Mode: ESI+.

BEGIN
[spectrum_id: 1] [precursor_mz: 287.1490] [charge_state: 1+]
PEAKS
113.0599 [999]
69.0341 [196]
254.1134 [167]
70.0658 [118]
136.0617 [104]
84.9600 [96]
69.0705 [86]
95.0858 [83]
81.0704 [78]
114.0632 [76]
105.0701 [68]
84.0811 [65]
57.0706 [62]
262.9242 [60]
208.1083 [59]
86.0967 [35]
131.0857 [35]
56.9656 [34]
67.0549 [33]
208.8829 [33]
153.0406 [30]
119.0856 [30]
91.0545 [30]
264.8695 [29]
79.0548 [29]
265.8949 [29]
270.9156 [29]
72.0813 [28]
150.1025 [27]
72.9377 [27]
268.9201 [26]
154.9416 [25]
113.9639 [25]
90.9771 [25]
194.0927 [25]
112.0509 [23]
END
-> Low-mass fragments fit 105.0701 C8H9+, 95.0858 C7H11+, 84.0811 C5H10N+, 81.0704 C6H9+, 70.0658 C4H8N+, 69.0705 C5H9+, 69.0341 C4H5O+, 57.0706 C4H9+. tR 1.1 min.

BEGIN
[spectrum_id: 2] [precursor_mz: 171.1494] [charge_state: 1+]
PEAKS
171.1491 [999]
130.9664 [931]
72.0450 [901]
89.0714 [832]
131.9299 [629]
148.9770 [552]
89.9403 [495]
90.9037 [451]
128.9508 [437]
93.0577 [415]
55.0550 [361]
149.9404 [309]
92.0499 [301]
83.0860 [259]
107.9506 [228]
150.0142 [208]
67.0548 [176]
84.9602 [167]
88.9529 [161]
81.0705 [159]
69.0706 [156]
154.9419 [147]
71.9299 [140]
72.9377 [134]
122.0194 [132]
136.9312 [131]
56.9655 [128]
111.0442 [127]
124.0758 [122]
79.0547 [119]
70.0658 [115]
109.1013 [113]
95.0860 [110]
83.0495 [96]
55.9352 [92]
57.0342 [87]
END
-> Best ion formula, uncertain: C9H19N2O+. A better scan would help confirm this. tR 1.1 min.

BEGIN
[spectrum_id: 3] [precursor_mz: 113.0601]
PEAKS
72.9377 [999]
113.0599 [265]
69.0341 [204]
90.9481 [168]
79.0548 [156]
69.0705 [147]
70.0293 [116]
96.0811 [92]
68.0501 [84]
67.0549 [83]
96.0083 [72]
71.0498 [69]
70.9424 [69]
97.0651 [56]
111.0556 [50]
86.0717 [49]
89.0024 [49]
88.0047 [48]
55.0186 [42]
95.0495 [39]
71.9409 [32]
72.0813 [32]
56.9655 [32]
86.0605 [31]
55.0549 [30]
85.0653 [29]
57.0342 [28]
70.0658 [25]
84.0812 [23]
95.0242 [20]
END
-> Best ion formula, uncertain: C6H9O2+. May be an in-source fragment. tR 1.1 min.

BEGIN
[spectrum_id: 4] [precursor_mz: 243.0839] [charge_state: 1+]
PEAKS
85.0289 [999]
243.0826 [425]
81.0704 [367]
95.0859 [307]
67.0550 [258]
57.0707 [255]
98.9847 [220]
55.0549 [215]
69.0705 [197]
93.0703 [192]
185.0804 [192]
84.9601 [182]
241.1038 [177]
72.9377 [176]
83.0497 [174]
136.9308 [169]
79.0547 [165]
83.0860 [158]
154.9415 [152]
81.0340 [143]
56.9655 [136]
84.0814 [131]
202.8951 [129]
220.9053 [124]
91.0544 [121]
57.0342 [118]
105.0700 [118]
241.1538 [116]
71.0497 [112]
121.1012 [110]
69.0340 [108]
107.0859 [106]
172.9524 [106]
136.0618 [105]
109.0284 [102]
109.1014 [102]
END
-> Low-mass fragments fit 105.0700 C8H9+, 93.0703 C7H9+, 91.0544 C7H7+, 85.0289 C4H5O2+, 84.0814 C5H10N+, 83.0860 C6H11+, 83.0497 C5H7O+, 81.0704 C6H9+, 81.0340 C5H5O+, 79.0547 C6H7+, 71.0497 C4H7O+, 69.0705 C5H9+, 69.0340 C4H5O+, 67.0550 C5H7+, 57.0707 C4H9+, 57.0342 C3H5O+, 55.0549 C4H7+. tR 1.1 min.

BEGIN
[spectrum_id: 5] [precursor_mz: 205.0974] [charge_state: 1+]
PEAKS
188.0705 [999] C11H10NO2+ loss of NH3
146.0600 [773] C9H8NO+ loss of C2H5NO
112.1123 [316]
118.0652 [293] C8H8N+ from *c1c[nH]c2ccccc12
129.1387 [234]
144.0807 [165] C10H10N+ loss of CH3NO2
85.0288 [153] C4H5O2+ loss of C7H8N2
189.0742 [108]
84.0812 [95] C5H10N+ loss of C6H3NO2
159.0915 [89] C10H11N2+ tryptophan immonium
132.0807 [84] C9H10N+ from *Cc1c[nH]c2ccccc12
147.0635 [79]
170.0596 [60] C11H8NO+ loss of H2O + NH3
91.0546 [49] C7H7+ loss of C4H6N2O2
58.0658 [44] C3H8N+ loss of C8H5NO2
117.0699 [42] C9H9+ loss of C2H4N2O2
143.0728 [41]
203.2229 [41]
84.9600 [37]
81.0704 [35]
67.0549 [34]
130.1423 [33]
142.0650 [32]
56.9655 [29]
113.1157 [29]
130.0651 [28]
95.0859 [28]
93.0703 [28]
55.9351 [27]
79.0547 [26]
105.0700 [26]
119.0855 [25]
115.0544 [24]
72.0816 [24]
194.9431 [24]
126.0552 [23]
END
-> Likely Tryptophan, NC(Cc1c[nH]c2ccccc12)C(=O)O (C11H12N2O2, [M+H]+). Class: Indoles and derivatives. Confidence 0.80. tR 1.1 min.
Possible structures for C11H12N2O2 [M+H]+ (probability): Tryptophan, NC(Cc1c[nH]c2ccccc12)C(=O)O: 0.80 | none of these: 0.20

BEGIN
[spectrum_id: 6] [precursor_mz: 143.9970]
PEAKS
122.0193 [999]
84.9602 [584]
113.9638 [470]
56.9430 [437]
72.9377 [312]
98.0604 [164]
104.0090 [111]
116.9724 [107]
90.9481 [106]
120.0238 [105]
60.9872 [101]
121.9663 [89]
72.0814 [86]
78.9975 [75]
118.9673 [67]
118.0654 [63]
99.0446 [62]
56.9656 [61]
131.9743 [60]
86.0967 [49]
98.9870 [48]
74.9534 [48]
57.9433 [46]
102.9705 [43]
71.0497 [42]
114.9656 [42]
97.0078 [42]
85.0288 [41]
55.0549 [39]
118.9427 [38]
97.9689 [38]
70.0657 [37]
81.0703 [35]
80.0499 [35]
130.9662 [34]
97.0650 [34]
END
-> Unknown. tR 1.1 min.

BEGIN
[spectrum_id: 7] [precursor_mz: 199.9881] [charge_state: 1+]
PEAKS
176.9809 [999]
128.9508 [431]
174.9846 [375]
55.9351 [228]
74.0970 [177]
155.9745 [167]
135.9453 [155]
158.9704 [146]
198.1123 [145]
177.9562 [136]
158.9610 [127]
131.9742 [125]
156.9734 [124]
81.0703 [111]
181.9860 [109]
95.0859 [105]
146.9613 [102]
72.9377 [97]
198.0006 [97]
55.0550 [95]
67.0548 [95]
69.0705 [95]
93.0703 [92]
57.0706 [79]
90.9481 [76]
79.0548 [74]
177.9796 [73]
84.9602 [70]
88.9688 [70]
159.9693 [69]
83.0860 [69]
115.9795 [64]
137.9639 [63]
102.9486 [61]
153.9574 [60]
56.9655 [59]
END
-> Reads as inorganic or metal-containing ion. Confidence 0.80. tR 1.1 min.

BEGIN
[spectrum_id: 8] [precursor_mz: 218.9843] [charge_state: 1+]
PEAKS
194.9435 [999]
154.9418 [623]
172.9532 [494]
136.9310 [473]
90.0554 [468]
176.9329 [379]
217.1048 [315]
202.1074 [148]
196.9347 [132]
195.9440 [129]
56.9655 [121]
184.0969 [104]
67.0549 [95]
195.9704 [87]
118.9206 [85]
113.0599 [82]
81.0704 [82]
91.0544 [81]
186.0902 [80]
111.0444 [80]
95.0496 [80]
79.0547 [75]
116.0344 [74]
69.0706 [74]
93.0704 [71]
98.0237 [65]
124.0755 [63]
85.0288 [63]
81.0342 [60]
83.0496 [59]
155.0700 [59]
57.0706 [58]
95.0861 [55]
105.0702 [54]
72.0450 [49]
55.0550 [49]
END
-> Reads as inorganic or metal-containing ion. Confidence 0.80. tR 1.1 min.

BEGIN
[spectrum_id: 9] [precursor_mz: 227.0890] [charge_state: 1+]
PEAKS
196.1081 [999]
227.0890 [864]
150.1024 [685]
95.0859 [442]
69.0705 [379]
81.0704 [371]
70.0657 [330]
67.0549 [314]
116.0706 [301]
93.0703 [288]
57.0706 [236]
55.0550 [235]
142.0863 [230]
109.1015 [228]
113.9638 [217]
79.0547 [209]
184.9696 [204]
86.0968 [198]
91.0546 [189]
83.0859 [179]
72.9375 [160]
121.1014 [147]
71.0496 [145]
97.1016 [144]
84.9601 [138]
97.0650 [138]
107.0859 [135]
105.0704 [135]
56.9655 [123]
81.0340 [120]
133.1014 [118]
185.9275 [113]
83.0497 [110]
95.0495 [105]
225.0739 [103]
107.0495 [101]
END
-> Low-mass fragments fit 150.1024 C8H12N3+, 116.0706 C5H10NO2+, 97.1016 C7H13+, 95.0859 C7H11+, 91.0546 C7H7+, 83.0859 C6H11+, 83.0497 C5H7O+, 81.0704 C6H9+, 71.0496 C4H7O+, 70.0657 C4H8N+, 69.0705 C5H9+, 67.0549 C5H7+, 57.0706 C4H9+, 55.0550 C4H7+. tR 1.1 min.

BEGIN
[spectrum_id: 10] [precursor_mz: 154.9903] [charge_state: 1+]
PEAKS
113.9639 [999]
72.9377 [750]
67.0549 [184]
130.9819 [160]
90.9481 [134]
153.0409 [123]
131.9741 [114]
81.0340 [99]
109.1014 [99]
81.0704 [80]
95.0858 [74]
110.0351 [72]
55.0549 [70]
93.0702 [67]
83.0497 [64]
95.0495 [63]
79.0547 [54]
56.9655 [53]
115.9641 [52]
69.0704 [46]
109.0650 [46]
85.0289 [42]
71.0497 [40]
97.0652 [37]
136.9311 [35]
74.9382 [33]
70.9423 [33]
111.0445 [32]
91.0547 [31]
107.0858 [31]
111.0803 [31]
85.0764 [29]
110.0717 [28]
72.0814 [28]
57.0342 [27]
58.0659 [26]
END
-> Likely iron adduct ion: FeC4H7N2O+. Confidence 0.94. tR 1.2 min.

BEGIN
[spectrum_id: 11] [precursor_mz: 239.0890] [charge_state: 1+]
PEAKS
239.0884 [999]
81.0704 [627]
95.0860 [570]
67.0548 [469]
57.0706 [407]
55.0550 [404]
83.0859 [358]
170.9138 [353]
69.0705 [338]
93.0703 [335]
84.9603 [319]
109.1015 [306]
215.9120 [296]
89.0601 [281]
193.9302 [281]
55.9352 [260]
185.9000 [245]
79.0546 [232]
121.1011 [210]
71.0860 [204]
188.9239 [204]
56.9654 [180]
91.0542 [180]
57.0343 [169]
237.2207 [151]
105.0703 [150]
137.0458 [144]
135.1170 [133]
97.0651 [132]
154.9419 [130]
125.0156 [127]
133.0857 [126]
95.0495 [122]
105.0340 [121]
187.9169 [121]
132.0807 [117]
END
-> Low-mass fragments fit 132.0807 C9H10N+, 109.1015 C8H13+, 97.0651 C6H9O+, 95.0860 C7H11+, 95.0495 C6H7O+, 93.0703 C7H9+, 89.0601 C4H9O2+, 83.0859 C6H11+, 81.0704 C6H9+, 79.0546 C6H7+, 71.0860 C5H11+, 69.0705 C5H9+, 67.0548 C5H7+, 57.0706 C4H9+, 57.0343 C3H5O+, 55.0550 C4H7+. tR 1.2 min.

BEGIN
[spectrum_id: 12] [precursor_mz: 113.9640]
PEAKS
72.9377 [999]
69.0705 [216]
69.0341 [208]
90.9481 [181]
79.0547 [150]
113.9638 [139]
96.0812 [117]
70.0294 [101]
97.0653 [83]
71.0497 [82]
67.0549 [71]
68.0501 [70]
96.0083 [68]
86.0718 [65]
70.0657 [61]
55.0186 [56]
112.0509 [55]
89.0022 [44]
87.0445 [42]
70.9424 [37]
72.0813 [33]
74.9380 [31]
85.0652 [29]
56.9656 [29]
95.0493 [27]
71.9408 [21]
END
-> Likely iron adduct ion: FeC2H4NO+. A better scan would help confirm this. Confidence 0.95. tR 1.2 min.

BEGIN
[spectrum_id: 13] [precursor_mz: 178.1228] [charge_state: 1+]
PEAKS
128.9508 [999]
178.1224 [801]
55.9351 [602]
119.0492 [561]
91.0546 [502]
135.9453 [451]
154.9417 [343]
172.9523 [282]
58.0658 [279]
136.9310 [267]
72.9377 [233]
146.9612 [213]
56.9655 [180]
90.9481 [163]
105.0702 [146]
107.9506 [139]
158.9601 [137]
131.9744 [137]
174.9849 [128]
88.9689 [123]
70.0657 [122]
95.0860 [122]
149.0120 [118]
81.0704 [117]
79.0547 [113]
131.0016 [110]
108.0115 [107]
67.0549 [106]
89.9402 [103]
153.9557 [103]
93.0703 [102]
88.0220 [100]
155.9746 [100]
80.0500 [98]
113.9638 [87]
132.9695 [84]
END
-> Best ion formula, uncertain: C11H16NO+. A better scan would help confirm this. Much of the strong signal is not assigned to this ion. tR 1.2 min.

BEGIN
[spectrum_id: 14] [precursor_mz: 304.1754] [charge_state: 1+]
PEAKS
113.0599 [999] C6H9O2+ loss of C8H17NO4
136.0618 [145]
69.0341 [113] C4H5O+
114.0631 [57]
178.0724 [42] C6H12NO5+ loss of C8H14O
208.8827 [24]
81.0703 [23]
84.9600 [22]
70.0658 [21]
81.0339 [21]
180.8876 [20]
END
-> Tentatively C=C(C)C(=O)OCCOCCOCCOC(=O)C(=C)C (C14H22O6, [M+NH4]+). Confidence 0.69. tR 1.2 min.
Possible structures for C14H22O6 [M+NH4]+ (probability): C=C(C)C(=O)OCCOCCOCCOC(=O)C(=C)C: 0.69 | none of these: 0.31

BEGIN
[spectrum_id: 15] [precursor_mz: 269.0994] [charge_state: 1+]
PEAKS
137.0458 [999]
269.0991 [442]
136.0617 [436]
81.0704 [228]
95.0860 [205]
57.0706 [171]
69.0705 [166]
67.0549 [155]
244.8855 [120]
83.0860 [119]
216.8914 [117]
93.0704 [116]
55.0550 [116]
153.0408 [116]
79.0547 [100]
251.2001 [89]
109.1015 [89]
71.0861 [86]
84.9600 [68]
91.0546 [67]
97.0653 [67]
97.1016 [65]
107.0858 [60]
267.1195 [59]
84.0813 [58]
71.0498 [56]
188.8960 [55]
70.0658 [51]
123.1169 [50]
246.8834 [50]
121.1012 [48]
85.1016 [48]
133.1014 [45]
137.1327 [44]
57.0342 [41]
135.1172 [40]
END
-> Best ion formula, uncertain: C17H17OS+. The call may need more than this one scan. tR 1.2 min.

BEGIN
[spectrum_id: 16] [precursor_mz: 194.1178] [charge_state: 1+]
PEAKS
194.1175 [999] precursor
135.0440 [935] C8H7O2+ loss of C3H9N
154.9417 [453]
172.9525 [391]
136.9310 [321]
138.0662 [318]
58.0658 [292] C3H8N+ loss of C8H8O2
170.9138 [231]
107.0493 [199] C7H7O+ loss of C4H9NO
150.1025 [181]
188.9247 [154]
89.0601 [133]
81.0705 [132] C6H9+ loss of C5H7NO2
79.0548 [123] C6H7+ loss of C5H9NO2
67.0548 [114] C5H7+ loss of C6H9NO2
91.0546 [110] C7H7+ loss of C4H9NO2
93.0703 [109] C7H9+ loss of C4H7NO2
56.9655 [107]
105.0702 [97] C8H9+ loss of C3H7NO2
95.0858 [95] C7H11+ loss of C4H5NO2
81.0341 [84] C5H5O+ loss of C6H11NO
133.0651 [73] C9H9O+ loss of C2H7NO
176.9332 [68]
136.0476 [68]
95.0495 [68] C6H7O+ loss of C5H9NO
107.0857 [67] C8H11+ loss of C3H5NO2
109.0649 [60] C7H9O+ loss of C4H7NO
55.0549 [57] C4H7+ loss of C7H9NO2
170.9727 [53]
69.0705 [53] C5H9+ loss of C6H7NO2
118.9206 [50]
119.0859 [49] C9H11+ loss of C2H5NO2
84.9600 [48]
57.0342 [47] C3H5O+ loss of C8H11NO
98.9755 [47]
110.0718 [46]
END
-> C11H16NO2+; most likely C11H15NO2 as [M+H]+. No structure assigned. Confidence 0.85. tR 1.2 min.

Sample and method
Organism: Mus musculus
Instrument: Q Exactive
Study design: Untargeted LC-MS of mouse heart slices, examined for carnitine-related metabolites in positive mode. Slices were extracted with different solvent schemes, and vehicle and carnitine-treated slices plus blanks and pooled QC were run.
Sample: method: C8 column, positive mode, Q Exactive; material: heart slices
Data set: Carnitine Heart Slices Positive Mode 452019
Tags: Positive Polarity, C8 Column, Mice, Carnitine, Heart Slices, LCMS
